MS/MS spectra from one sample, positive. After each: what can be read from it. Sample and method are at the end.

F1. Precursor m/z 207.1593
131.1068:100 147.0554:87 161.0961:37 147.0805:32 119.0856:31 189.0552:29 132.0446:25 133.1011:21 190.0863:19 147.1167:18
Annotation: Ion C10H23O4+, likely [M+H]+ of C10H22O4; structure open. RT = 4.6 min

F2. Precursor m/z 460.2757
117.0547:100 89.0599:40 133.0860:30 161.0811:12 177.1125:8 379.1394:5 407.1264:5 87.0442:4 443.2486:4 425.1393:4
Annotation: [M+NH4]+ of C19H38O11, probably COC(=O)COCCOCCOCCOCCOCCOCCOCCOCCO. Class: Carboxylic acids and derivatives. RT = 4.6 min.
Possible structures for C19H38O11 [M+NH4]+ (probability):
  0.72 COC(=O)COCCOCCOCCOCCOCCOCCOCCOCCO
  0.05 O=C(O)CCOCCOCCOCCOCCOCCOCCOCCOCCO
  0.23 something else
Annotated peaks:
  m/z 443.2486 C19H39O11+
  m/z 177.1125 C8H17O4+ (*CCOCCOCCOCCO)
  m/z 161.0811 C7H13O4+
  m/z 133.0860 C6H13O3+ (*CCOCCOCCO)
  m/z 117.0547 C5H9O3+
  m/z 89.0599 C4H9O2+ (*CCOCCO)
  m/z 87.0442 C4H7O2+

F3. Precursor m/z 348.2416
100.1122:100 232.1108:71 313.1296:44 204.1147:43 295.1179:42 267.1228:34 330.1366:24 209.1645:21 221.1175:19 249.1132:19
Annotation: Low-mass fragments fit 100.1122 C6H14N+. RT = 4.7 min

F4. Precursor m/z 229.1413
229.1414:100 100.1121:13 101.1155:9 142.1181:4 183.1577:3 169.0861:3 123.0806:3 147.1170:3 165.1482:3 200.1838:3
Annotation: Composition C10H22NaO4+; not identified further. This ion alone may not settle the call. RT = 4.7 min

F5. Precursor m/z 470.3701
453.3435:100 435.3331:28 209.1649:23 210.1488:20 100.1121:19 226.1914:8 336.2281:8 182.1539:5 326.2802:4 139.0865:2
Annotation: Tentatively O=C1CCCCC(=O)NCCCCCCNC(=O)CCCCC(=O)NCCCCCCN1 (C24H44N4O4, [M+NH4]+). Class: Lactams. RT = 4.7 min.
Possible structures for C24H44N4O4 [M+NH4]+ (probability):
  0.68 O=C1CCCCC(=O)NCCCCCCNC(=O)CCCCC(=O)NCCCCCCN1
  0.32 something else
Annotated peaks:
  m/z 453.3435 C24H45N4O4+
  m/z 435.3331 C24H43N4O3+
  m/z 326.2802 C18H36N3O2+
  m/z 226.1914 C12H24N3O+
  m/z 210.1488 C12H20NO2+
  m/z 209.1649 C12H21N2O+
  m/z 182.1539 C11H20NO+
  m/z 100.1121 C6H14N+

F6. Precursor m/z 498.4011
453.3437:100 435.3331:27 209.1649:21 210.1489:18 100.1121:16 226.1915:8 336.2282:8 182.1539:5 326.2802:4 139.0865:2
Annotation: Best ion formula, uncertain: C25H56NO8+. This spectrum alone may not be enough to confirm it. RT = 4.7 min.
Possible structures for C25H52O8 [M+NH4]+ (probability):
  0.35 CCCCCCCCCCCOCCOCCOCCOCCOCCOCCOCCO
  0.65 something else
Annotated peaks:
  m/z 453.3437 C23H49O8+
  m/z 435.3331 C23H47O7+
  m/z 210.1489 C12H20NO2+
  m/z 182.1539 C11H20NO+

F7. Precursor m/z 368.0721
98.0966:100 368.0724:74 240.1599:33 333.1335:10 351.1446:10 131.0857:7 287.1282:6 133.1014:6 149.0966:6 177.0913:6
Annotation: Low-mass fragments fit 149.0966 C10H13O+, 133.1014 C10H13+, 131.0857 C10H11+, 98.0966 C6H12N+. RT = 4.7 min

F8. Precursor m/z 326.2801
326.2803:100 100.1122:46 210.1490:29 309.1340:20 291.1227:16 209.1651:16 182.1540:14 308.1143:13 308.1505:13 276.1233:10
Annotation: Composition C18H36N3O2+; not identified further. A better scan would help confirm this. RT = 4.7 min

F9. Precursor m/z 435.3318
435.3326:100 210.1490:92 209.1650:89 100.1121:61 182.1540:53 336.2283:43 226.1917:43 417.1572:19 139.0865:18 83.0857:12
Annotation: Ion C24H43N4O3+, likely [M+H]+ of C24H42N4O3; structure open. RT = 4.7 min.
Annotated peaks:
  m/z 435.3326 C24H43N4O3+ (precursor)
  m/z 336.2283 C18H30N3O3+
  m/z 226.1917 C12H24N3O+
  m/z 210.1490 C12H20NO2+
  m/z 209.1650 C12H21N2O+
  m/z 182.1540 C11H20NO+
  m/z 139.0865 C7H11N2O+
  m/z 100.1121 C6H14N+
  m/z 83.0857 C6H11+

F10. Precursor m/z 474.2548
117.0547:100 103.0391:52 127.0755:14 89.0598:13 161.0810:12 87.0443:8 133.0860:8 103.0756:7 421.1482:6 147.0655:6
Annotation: Tentatively COC(=O)COCCOCCOCCOCCOCCOCCOCCOCC(=O)O or a related isomer (C19H36O12, [M+NH4]+). Class: Carboxylic acids and derivatives. RT = 4.7 min.
Possible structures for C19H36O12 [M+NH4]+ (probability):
  0.21 COC(=O)COCCOCCOCCOCCOCCOCCOCCOCC(=O)O
  0.79 something else
Annotated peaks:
  m/z 161.0810 C7H13O4+
  m/z 147.0655 C6H11O4+
  m/z 133.0860 C6H13O3+
  m/z 127.0755 C7H11O2+
  m/z 117.0547 C5H9O3+
  m/z 103.0756 C5H11O2+
  m/z 103.0391 C4H7O3+
  m/z 89.0598 C4H9O2+
  m/z 87.0443 C4H7O2+

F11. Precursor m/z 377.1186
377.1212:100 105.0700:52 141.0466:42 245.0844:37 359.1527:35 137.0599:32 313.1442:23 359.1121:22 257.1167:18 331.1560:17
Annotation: Probably not a sample metabolite as such: calcium adduct ion, CaC17H25N2O3S+. RT = 4.8 min

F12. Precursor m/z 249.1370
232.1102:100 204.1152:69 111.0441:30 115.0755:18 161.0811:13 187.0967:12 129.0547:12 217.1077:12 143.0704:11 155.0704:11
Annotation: Best ion formula, uncertain: C11H22ClN2O2+. RT = 4.8 min.
Possible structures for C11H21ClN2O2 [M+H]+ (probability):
  0.21 NC(=O)CCCCC(=O)NCCCCCCl (in silico)
  0.79 something else
Annotated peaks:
  m/z 232.1102 C11H19ClNO2+
  m/z 204.1152 C10H19ClNO+
  m/z 115.0755 C6H11O2+
  m/z 111.0441 C6H7O2+

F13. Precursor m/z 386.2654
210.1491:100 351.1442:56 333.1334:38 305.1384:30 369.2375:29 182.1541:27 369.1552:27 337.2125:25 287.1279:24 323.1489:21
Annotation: Ion C19H36N3O5+, likely [M+H]+ of C19H35N3O5; structure open. RT = 4.8 min

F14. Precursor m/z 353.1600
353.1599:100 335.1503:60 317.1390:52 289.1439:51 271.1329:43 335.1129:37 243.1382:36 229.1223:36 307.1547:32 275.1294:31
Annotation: Ion C18H25O7+, likely [M+H]+ of C18H24O7; structure open. RT = 4.8 min.
Annotated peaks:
  m/z 353.1599 C18H25O7+ (precursor)
  m/z 317.1390 C18H21O5+
  m/z 307.1547 C17H23O5+
  m/z 289.1439 C17H21O4+
  m/z 271.1329 C17H19O3+
  m/z 243.1382 C16H19O2+
  m/z 229.1223 C15H17O2+

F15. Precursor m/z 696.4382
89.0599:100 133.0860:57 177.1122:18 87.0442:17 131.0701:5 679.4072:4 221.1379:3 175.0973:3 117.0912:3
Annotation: [M+NH4]+ of C30H62O16, probably HO-PEG15-OH, OCCOCCOCCOCCOCCOCCOCCOCCOCCOCCOCCOCCOCCOCCOCCO. Class: Organooxygen compounds. RT = 4.9 min.
Possible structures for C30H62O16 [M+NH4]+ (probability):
  0.89 HO-PEG15-OH, OCCOCCOCCOCCOCCOCCOCCOCCOCCOCCOCCOCCOCCOCCOCCO
  0.11 something else
Annotated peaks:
  m/z 177.1122 C8H17O4+ (*CCOCCOCCOCCO)
  m/z 133.0860 C6H13O3+ (*CCOCCOCCO)
  m/z 131.0701 C6H11O3+
  m/z 89.0599 C4H9O2+ (*CCOCCO)
  m/z 87.0442 C4H7O2+

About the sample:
Source given for the study: environmental samples
Instrument: Q Exactive
Material: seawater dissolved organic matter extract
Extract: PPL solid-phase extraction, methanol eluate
Setting: dark incubation experiment
Dataset: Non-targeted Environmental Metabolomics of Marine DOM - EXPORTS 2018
